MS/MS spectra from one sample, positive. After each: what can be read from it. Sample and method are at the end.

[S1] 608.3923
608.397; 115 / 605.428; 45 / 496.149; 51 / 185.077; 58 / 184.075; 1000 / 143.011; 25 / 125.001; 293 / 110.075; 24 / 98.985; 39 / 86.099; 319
Assigned ions: 184.075 C5H15NO4P+, 86.099 C5H12N+. Tentatively the lipid PC 22:1;O (C30H58NO9P, [M+H]+). (p = 0.78). tR 3.8 min.

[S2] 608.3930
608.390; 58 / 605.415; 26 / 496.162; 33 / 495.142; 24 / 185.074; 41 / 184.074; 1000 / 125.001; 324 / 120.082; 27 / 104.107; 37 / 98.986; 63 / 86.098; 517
Peaks explained: 184.074 C5H15NO4P+, 125.001 C2H6O4P+, 98.986 H4O4P+, 86.098 C5H12N+. Tentatively the lipid PC 22:1;O (C30H58NO9P, [M+H]+). (p = 0.79). tR 3.8 min.

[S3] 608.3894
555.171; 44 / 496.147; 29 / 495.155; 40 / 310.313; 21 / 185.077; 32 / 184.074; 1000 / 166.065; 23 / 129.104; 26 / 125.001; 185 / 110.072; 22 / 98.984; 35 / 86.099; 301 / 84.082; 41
Main product ions: 184.074 C5H15NO4P+, 125.001 C2H6O4P+, 86.099 C5H12N+. Tentatively the lipid PC 22:1;O (C30H58NO9P, [M+H]+). (p = 0.76). tR 3.8 min.

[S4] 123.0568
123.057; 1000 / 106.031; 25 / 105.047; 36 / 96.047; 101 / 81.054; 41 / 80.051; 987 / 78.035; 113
Precursor loses HCN to 96.047, HNCO to 80.051, CH3NO to 78.035. Small ions: 96.047 C5H6NO+, 80.051 C5H6N+, 78.035 C5H4N+. tR 3.8 min.

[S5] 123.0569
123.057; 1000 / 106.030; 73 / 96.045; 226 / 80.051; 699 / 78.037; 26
Precursor loses HNCO to 80.051. Small ions: 80.051 C5H6N+. tR 3.9 min.

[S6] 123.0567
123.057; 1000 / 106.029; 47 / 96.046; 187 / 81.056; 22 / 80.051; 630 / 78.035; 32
Precursor loses HCN to 96.046, HNCO to 80.051. [M+H]+ of C6H6N2O; best candidate, uncertain: Nicotinamide, NC(=O)c1cccnc1. A better scan would help confirm this. (p = 0.50). tR 3.9 min.
Chance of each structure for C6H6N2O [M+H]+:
- Nicotinamide, NC(=O)c1cccnc1 0.50
- not listed 0.50

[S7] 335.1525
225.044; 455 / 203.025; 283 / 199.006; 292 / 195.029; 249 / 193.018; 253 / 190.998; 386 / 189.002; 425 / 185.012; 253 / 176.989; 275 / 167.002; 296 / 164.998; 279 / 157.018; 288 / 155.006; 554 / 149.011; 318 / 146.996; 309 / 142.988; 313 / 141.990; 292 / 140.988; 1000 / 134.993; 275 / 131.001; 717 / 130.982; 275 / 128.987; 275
No confident match or formula. tR 3.9 min.

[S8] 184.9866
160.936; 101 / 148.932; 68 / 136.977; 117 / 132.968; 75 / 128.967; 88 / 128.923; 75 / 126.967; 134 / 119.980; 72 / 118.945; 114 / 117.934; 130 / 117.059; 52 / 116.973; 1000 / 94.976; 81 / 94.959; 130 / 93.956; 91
Reads as inorganic or metal-containing ion. A better scan would help confirm this. (p = 0.77). tR 4.0 min.

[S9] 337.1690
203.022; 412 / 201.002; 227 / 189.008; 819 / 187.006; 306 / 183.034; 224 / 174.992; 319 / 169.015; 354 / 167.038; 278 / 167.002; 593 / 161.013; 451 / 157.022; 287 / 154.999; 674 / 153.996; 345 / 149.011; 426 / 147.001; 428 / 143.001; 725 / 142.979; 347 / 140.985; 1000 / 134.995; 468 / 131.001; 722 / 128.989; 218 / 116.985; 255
Reads as metal adduct ion. A better scan would help confirm this. (p = 0.61). tR 4.1 min.

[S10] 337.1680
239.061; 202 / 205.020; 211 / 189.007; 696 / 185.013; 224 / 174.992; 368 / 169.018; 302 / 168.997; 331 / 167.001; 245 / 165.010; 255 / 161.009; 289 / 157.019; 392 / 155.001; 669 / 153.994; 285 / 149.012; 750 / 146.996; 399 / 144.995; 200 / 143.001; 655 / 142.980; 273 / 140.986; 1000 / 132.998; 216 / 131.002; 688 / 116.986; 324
Reads as metal adduct ion. A better scan would help confirm this. (p = 0.67). tR 4.1 min.

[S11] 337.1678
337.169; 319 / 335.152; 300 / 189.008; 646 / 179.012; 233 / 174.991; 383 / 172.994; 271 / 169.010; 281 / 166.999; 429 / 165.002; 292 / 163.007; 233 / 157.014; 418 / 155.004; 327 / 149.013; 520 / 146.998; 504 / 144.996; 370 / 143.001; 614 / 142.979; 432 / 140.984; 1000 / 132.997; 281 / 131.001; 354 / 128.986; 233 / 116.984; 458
Reads as metal adduct ion. A better scan would help confirm this. (p = 0.67). tR 4.1 min.

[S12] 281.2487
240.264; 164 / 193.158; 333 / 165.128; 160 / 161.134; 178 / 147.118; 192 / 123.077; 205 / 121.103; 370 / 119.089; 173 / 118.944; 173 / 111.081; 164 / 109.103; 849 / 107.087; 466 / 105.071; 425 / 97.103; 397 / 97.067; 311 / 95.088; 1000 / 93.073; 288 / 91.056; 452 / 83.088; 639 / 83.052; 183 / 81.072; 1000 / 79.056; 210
Peaks explained: 95.088 C7H11+, 81.072 C6H9+. The ion is C18H33O2+. (p = 0.99). tR 4.1 min.

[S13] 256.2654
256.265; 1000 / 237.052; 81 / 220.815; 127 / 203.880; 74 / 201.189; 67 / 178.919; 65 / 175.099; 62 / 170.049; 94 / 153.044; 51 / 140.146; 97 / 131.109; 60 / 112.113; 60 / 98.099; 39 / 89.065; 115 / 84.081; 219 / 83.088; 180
The ion is C16H34NO+. A better scan would help confirm this. tR 4.3 min.

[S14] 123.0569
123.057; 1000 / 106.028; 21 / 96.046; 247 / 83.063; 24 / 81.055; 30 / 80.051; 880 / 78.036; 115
Precursor loses HCN to 96.046, HNCO to 80.051, CH3NO to 78.036. Small ions: 80.051 C5H6N+. tR 4.4 min.

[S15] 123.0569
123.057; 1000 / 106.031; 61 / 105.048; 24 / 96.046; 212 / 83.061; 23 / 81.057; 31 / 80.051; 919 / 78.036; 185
Precursor loses HCN to 96.046, HNCO to 80.051, CH3NO to 78.036. Small ions: 80.051 C5H6N+. tR 4.4 min.

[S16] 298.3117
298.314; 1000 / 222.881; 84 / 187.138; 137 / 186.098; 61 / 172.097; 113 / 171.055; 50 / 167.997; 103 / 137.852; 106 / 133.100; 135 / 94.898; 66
Ion formula probably C19H40NO+. tR 4.5 min.

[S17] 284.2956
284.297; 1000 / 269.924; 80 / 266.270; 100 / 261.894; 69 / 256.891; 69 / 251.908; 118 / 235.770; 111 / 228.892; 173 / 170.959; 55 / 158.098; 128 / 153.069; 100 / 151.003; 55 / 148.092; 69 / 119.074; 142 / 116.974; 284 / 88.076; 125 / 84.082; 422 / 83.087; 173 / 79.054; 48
Fragments: 84.082 C5H10N+, 83.087 C6H11+. Ion formula probably C18H38NO+. tR 4.5 min.

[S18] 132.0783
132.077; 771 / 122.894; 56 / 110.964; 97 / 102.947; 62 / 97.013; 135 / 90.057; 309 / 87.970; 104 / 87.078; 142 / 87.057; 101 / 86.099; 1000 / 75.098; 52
Precursor loses CH3NO to 87.057. Assigned ions: 90.057 C3H8NO2+, 87.057 C3H7N2O+. C4H10N3O2+; most likely C4H9N3O2 as [M+H]+. No structure assigned. tR 4.5 min.

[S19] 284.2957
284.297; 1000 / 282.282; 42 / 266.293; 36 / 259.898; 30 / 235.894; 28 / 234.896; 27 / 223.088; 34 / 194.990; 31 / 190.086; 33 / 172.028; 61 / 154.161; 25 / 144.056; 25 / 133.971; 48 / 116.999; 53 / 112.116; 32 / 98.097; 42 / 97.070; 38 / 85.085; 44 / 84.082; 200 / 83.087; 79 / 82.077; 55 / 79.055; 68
C18H38NO+; most likely C18H37NO as [M+H]+. No structure assigned. tR 4.6 min.

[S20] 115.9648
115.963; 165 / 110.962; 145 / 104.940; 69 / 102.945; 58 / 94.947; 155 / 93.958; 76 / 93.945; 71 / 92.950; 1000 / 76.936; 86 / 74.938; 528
Reads as inorganic or metal-containing ion. (p = 0.80). tR 4.6 min.

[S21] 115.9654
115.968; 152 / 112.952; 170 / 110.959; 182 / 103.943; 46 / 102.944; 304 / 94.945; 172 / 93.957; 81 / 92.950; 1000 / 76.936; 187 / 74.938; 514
Reads as inorganic or metal-containing ion. (p = 0.80). tR 4.6 min.

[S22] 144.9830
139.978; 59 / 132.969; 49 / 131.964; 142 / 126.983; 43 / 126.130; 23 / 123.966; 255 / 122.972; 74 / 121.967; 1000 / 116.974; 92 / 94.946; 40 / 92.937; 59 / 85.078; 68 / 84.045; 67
Reads as inorganic or metal-containing ion. (p = 0.80). tR 4.8 min.

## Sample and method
Source: Mus musculus
Acquired on: maXis
Health: uninfected control
Material: heart tissue
Project: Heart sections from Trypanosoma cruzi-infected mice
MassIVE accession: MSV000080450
